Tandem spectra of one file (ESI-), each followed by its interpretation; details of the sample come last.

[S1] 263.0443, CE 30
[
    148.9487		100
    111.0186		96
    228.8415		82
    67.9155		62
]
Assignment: Likely inorganic or metal-containing ion. Retention 4.7 min.

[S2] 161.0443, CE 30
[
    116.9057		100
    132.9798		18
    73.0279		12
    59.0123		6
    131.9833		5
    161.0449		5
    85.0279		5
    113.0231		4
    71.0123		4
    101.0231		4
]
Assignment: Ion formula probably C6H9O5-. Much of the strong signal is not assigned to this ion. The spectrum may be mixed. Retention 5.2 min.

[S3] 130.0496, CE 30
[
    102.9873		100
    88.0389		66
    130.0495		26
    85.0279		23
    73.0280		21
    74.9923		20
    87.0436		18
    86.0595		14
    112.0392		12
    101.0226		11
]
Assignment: Likely formula C5H9NO3 ([M-H]-, ion C5H8NO3-). The spectrum may be mixed. Retention 4.4 min.
Assigned peaks: 73.0280 C3H5O2- (C2H3NO lost) | 85.0279 C4H5O2- (CH3NO lost) | 86.0595 C4H8NO- (CO2 lost) | 87.0436 C4H7O2- (HNCO lost) | 88.0389 C3H6NO2- (C2H2O lost) | 101.0226 C4H5O3- (CH3N lost) | 112.0392 C5H6NO2- (H2O lost) | 130.0495 precursor

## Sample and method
Organism: Mus musculus
Acquired on: Thermo Q Exactive Orbitrap
Material: kidney
Strain: C57BL/6
Time: day 21 after surgery
Treatment: unilateral ischemia-reperfusion (UIR)
Method: negative mode
Sample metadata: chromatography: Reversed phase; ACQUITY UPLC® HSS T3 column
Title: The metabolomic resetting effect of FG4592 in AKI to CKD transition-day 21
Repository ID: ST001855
